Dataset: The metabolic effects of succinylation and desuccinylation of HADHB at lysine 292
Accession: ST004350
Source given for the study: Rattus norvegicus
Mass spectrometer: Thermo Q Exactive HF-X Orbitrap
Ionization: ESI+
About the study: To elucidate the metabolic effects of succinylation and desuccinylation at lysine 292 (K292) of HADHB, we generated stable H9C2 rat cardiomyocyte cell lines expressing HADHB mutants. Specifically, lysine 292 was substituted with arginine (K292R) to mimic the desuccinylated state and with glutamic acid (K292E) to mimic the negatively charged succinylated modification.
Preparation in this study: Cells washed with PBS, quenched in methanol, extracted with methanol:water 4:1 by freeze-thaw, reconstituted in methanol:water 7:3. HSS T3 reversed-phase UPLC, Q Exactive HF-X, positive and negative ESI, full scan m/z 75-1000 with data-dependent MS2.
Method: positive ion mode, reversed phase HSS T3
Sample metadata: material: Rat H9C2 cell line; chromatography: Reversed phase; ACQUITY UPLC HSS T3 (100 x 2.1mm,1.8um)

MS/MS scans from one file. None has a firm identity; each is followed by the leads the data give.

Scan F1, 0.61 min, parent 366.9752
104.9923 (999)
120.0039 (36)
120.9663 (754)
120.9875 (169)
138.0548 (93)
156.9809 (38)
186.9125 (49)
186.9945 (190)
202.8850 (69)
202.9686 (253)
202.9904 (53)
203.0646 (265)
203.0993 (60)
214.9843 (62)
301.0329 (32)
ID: Probably not a sample metabolite as such: salt cluster ion, C6H12O10PNa4+. Confidence 0.93.

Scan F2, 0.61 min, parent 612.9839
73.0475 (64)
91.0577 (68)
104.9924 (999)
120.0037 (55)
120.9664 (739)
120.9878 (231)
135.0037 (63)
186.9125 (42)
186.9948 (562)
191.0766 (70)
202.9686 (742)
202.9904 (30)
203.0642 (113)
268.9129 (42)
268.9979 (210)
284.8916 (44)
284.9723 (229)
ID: Reads as inorganic or metal-containing ion. Confidence 0.80.

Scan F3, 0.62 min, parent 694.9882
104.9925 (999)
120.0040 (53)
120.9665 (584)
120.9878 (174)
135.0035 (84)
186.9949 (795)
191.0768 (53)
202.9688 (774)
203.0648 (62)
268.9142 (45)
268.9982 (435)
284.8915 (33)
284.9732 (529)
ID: Reads as inorganic or metal-containing ion. Confidence 0.80.

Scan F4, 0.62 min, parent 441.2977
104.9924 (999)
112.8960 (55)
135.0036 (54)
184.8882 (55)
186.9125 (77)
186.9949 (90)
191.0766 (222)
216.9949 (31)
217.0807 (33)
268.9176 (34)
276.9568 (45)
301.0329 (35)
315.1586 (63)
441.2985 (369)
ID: The ion is C26H42NaO4+. This ion alone may not settle the call. Some main peaks are unassigned, so the spectrum may be mixed.

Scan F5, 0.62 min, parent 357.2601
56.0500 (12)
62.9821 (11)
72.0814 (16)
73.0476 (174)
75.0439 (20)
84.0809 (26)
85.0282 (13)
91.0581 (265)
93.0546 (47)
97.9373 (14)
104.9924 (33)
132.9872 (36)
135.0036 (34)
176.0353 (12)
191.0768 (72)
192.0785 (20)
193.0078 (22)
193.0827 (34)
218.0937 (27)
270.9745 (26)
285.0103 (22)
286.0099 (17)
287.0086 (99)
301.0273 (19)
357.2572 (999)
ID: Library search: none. No formula scored well. By mass alone: 93.0546 C3H9O3+, 84.0809 C5H10N+, 75.0439 C3H7O2+, 72.0814 C4H10N+.

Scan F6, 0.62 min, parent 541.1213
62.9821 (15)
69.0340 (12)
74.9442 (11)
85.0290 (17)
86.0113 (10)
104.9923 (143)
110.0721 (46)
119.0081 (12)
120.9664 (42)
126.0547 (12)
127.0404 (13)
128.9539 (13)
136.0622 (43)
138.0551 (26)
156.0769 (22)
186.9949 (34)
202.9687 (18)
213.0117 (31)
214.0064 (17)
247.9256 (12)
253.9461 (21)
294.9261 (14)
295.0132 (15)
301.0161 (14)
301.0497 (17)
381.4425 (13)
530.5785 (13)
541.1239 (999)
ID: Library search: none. No formula scored well. By mass alone: 156.0769 C6H10N3O2+, 138.0551 C7H8NO2+, 136.0622 C5H6N5+, 110.0721 C5H8N3+, 85.0290 C4H5O2+, 69.0340 C4H5O+.

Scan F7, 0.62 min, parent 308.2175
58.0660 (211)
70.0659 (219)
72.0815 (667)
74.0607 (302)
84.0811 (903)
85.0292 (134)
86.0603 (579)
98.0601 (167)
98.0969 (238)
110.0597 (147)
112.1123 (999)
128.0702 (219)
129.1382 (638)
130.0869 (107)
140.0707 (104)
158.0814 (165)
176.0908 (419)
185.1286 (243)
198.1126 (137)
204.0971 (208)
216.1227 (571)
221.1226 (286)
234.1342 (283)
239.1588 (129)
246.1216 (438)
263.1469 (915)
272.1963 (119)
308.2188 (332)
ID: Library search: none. No formula scored well. By mass alone: 130.0869 C6H12NO2+, 112.1123 C7H14N+, 98.0969 C6H12N+, 98.0601 C5H8NO+, 86.0603 C4H8NO+, 85.0292 C4H5O2+, 84.0811 C5H10N+, 74.0607 C3H8NO+, 72.0815 C4H10N+, 70.0659 C4H8N+.

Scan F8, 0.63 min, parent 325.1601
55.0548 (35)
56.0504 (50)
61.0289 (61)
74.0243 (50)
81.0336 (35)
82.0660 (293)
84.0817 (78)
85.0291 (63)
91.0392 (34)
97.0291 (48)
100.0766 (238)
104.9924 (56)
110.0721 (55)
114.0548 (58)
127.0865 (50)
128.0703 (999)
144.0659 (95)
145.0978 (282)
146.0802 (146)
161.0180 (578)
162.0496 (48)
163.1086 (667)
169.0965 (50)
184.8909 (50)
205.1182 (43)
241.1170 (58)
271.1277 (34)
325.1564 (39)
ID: Likely 5-(beta-galactosyloxy)-lysine, NCC(CCC(N)C(=O)O)OC1OC(CO)C(O)C(O)C1O or a close isomer (C12H24N2O8, [M+H]+). Likely class: Fatty Acyls. Confidence 0.71.
Peak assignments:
56.0504: C3H6N+
61.0289: C2H5O2+
74.0243: C2H4NO2+
82.0660: C5H8N+
84.0817: C5H10N+
85.0291: C4H5O2+
97.0291: C5H5O2+
100.0766: C5H10NO+
114.0548: C5H8NO2+
127.0865: C6H11N2O+
128.0703: C6H10NO2+
144.0659: C6H10NO3+
145.0978: C6H13N2O2+
163.1086: C6H15N2O3+
205.1182: C8H17N2O4+
Ranked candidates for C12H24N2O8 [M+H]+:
5-(beta-galactosyloxy)-lysine, NCC(CCC(N)C(=O)O)OC1OC(CO)C(O)C(O)C1O 71%
Galactosylhydroxylysine, NCCCCC(C(=O)O)N(O)C1OC(CO)C(O)C(O)C1O 4%
something else 25%

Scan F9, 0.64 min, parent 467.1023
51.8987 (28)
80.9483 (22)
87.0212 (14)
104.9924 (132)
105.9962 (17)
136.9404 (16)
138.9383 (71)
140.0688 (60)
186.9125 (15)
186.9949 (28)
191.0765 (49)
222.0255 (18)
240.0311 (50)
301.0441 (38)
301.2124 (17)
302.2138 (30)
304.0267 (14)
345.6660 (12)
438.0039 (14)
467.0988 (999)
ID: Reads as inorganic or metal-containing ion. This scan alone may not settle the call. Confidence 0.78.

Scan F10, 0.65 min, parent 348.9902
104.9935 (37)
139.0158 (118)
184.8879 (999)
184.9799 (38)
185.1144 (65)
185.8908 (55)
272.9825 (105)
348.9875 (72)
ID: Best ion formula, uncertain: C9H18Cl3NaO4P+. This ion alone may not settle the call. Some main peaks are unassigned, so the spectrum may be mixed.

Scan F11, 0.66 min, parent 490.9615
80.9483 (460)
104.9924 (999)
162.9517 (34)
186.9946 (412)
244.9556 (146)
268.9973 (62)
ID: Probably not a sample metabolite as such: salt cluster ion, C10H15O10ClNa7+. Confidence 0.83.

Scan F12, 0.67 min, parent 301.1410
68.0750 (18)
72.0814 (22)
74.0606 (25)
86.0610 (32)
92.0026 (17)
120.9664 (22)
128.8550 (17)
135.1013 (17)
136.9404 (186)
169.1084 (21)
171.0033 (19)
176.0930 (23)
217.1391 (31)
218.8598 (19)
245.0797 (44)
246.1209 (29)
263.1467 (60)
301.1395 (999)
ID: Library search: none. No formula scored well. Neutral losses: C4H8 to 245.0797. By mass alone: 74.0606 C3H8NO+, 72.0814 C4H10N+.

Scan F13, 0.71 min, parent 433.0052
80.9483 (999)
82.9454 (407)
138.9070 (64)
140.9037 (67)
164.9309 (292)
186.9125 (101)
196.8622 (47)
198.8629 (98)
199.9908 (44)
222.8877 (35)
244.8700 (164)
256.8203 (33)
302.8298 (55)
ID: Reads as inorganic or metal-containing ion. Confidence 0.65.

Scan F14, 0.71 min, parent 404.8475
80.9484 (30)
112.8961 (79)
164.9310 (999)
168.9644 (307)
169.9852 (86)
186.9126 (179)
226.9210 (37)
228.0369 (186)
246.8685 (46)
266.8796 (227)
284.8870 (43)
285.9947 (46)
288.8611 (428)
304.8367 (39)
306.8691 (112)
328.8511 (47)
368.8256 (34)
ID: Reads as inorganic or metal-containing ion. Confidence 0.65.

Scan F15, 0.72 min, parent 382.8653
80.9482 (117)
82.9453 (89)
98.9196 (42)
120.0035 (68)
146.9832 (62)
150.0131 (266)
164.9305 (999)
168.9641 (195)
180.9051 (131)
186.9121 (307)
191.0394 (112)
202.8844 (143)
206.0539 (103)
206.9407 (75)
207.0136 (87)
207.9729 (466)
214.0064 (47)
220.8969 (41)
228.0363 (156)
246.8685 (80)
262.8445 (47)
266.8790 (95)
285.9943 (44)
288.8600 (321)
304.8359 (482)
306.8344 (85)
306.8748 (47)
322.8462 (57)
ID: Reads as inorganic or metal-containing ion. Confidence 0.65.

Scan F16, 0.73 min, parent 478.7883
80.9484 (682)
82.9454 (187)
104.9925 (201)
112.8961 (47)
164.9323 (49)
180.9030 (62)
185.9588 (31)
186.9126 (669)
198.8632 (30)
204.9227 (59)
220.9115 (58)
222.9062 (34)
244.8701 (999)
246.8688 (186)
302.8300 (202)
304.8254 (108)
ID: Reads as inorganic or metal-containing ion. Confidence 0.80.

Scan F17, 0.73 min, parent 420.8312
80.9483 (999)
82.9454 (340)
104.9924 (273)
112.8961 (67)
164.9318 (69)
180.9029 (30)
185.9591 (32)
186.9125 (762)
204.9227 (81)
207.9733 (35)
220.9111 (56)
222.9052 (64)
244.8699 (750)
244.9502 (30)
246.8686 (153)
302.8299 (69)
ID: Reads as inorganic or metal-containing ion. Confidence 0.80.

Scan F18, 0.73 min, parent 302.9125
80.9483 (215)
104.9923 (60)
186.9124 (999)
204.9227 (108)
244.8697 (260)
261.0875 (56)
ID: Reads as inorganic or metal-containing ion. Confidence 0.80.

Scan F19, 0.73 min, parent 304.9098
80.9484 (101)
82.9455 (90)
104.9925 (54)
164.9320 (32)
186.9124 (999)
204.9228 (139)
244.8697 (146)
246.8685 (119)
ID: Reads as inorganic or metal-containing ion. Confidence 0.80.
